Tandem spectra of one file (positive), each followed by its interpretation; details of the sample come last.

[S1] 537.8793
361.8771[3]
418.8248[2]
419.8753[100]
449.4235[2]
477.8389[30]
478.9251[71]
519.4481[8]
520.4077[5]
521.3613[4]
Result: Reads as inorganic or metal-containing ion. A better scan would help confirm this. Retention time: 9.6 min.

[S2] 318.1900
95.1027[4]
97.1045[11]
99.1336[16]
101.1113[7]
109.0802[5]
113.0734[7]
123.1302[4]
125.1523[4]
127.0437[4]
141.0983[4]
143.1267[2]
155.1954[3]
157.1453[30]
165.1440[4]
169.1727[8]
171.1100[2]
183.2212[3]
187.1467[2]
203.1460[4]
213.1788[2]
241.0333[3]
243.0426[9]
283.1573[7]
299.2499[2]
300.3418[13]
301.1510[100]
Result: Ion formula C15H28NO6+; adduct and structure open. A better scan would help confirm this. Retention time: 9.6 min.

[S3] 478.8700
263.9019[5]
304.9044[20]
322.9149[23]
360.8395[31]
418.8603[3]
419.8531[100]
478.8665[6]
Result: Reads as inorganic or metal-containing ion. Retention time: 9.6 min.

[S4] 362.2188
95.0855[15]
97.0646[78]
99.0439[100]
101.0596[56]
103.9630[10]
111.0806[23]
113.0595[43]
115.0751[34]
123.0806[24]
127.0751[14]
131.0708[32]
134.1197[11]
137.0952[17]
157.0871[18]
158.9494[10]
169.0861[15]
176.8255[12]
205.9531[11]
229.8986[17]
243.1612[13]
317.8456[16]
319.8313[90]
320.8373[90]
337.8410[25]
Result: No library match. Formula: undetermined. Small ions: 169.0861 C9H13O3+, 131.0708 C6H11O3+, 127.0751 C7H11O2+, 123.0806 C8H11O+, 115.0751 C6H11O2+, 113.0595 C6H9O2+, 111.0806 C7H11O+, 101.0596 C5H9O2+, 99.0439 C5H7O2+, 97.0646 C6H9O+, 95.0855 C7H11+. Retention time: 9.7 min.

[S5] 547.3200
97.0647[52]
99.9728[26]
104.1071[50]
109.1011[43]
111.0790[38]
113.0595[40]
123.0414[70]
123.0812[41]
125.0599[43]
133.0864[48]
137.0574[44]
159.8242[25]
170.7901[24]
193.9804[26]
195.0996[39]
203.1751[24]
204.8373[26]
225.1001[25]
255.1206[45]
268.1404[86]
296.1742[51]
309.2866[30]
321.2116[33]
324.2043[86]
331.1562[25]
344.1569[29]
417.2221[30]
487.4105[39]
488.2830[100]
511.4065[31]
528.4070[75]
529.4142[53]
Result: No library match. Formula: undetermined. Small ions: 133.0864 C6H13O3+, 125.0599 C7H9O2+, 113.0595 C6H9O2+, 109.1011 C8H13+, 104.1071 C5H14NO+, 97.0647 C6H9O+. Often a marker: 133.0864 (polyethylene glycol unit), 104.1071 (choline); isomers are possible. Retention time: 9.7 min.

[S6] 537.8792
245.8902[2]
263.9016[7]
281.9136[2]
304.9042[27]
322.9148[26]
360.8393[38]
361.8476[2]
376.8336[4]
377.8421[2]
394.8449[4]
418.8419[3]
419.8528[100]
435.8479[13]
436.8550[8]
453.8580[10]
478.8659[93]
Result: Reads as inorganic or metal-containing ion. Retention time: 9.7 min.

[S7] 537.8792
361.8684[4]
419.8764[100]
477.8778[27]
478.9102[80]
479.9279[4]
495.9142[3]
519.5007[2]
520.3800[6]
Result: Reads as inorganic or metal-containing ion. A better scan would help confirm this. Retention time: 9.7 min.

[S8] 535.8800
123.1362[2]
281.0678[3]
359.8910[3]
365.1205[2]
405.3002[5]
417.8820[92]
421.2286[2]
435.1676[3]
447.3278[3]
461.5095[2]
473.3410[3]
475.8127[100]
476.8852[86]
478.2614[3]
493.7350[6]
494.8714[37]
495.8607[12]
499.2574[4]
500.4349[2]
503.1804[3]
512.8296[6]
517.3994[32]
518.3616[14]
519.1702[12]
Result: Reads as inorganic or metal-containing ion. A better scan would help confirm this. Retention time: 9.7 min.

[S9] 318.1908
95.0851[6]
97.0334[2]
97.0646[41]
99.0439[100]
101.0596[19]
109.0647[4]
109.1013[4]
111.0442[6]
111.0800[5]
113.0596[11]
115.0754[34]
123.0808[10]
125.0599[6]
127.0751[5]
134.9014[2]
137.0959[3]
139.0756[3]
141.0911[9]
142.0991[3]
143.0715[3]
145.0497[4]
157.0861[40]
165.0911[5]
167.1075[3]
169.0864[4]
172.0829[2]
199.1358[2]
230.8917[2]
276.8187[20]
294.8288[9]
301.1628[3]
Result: Likely formula C15H24O6 ([M+NH4]+, ion C15H28NO6+). Retention time: 9.8 min.
Fragment ions: m/z 95.0851 C7H11+ | m/z 97.0646 C6H9O+ | m/z 99.0439 C5H7O2+ | m/z 101.0596 C5H9O2+ | m/z 109.0647 C7H9O+ | m/z 111.0442 C6H7O2+ | m/z 111.0800 C7H11O+ | m/z 113.0596 C6H9O2+ | m/z 115.0754 C6H11O2+ | m/z 123.0808 C8H11O+ | m/z 125.0599 C7H9O2+ | m/z 127.0751 C7H11O2+ | m/z 141.0911 C8H13O2+ | m/z 157.0861 C8H13O3+ | m/z 165.0911 C10H13O2+ | m/z 169.0864 C9H13O3+
Chance of each structure for C15H24O6 [M+NH4]+: CC=COC1C(C2COC(C)(C)O2)OC2OC(C)(C)OC21 (0.11) | something else (0.89)

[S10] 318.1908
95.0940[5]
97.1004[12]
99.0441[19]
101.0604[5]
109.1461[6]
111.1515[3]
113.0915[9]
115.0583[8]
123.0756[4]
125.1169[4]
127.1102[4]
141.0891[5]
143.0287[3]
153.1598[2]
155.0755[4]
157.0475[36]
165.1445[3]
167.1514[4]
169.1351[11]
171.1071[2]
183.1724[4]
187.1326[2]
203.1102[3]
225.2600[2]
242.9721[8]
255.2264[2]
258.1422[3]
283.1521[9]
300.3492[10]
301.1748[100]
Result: Ion formula C15H28NO6+; adduct and structure open. A better scan would help confirm this. Much of the strong signal is not assigned to this ion. Retention time: 9.8 min.

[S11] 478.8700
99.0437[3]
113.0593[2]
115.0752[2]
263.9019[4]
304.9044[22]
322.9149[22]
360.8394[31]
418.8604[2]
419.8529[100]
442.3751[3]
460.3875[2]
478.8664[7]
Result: Reads as inorganic or metal-containing ion. Retention time: 9.8 min.

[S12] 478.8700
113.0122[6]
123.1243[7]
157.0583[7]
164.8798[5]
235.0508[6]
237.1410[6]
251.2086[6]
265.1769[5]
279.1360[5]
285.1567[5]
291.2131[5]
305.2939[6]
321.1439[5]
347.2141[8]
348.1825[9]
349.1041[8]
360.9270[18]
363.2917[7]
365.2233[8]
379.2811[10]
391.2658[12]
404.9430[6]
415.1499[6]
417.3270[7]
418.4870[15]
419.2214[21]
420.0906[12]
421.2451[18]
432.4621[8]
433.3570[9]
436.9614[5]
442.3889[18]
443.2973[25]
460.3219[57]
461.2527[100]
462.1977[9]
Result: Reads as inorganic or metal-containing ion. A better scan would help confirm this. Retention time: 9.8 min.

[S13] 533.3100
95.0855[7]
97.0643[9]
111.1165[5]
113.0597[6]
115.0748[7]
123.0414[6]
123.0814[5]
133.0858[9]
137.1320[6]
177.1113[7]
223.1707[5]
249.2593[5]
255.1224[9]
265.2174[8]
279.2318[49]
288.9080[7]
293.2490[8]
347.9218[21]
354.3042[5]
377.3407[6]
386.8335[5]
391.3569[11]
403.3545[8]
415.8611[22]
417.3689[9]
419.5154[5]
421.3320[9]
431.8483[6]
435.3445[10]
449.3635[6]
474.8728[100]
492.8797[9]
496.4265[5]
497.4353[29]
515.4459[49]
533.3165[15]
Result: Ion formula probably C30H45O8+. A better scan would help confirm this. Retention time: 9.8 min.

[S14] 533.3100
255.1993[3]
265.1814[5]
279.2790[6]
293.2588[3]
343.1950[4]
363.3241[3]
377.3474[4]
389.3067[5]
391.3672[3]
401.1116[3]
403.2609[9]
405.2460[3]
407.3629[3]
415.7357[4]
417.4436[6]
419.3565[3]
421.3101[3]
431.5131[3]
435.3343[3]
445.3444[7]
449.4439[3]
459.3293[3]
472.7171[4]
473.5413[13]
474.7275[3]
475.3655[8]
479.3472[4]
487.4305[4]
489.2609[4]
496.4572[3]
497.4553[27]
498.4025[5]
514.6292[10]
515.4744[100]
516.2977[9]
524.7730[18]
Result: Ion formula probably C30H45O8+. A better scan would help confirm this. Retention time: 9.8 min.

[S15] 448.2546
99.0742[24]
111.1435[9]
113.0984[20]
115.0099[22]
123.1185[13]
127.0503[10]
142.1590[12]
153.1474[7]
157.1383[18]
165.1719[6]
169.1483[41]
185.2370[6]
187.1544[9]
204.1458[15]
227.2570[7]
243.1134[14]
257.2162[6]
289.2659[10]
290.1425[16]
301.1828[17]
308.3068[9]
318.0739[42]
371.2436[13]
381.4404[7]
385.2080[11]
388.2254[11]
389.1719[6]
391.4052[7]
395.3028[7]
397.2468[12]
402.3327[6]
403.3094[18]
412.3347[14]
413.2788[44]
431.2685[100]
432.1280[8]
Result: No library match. Formula: undetermined. Small ions: 142.1590 C9H20N+, 127.0503 C5H7N2O2+. Retention time: 9.8 min.

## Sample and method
Sample origin: Homo sapiens
Instrument: LTQ Velos ETD
Study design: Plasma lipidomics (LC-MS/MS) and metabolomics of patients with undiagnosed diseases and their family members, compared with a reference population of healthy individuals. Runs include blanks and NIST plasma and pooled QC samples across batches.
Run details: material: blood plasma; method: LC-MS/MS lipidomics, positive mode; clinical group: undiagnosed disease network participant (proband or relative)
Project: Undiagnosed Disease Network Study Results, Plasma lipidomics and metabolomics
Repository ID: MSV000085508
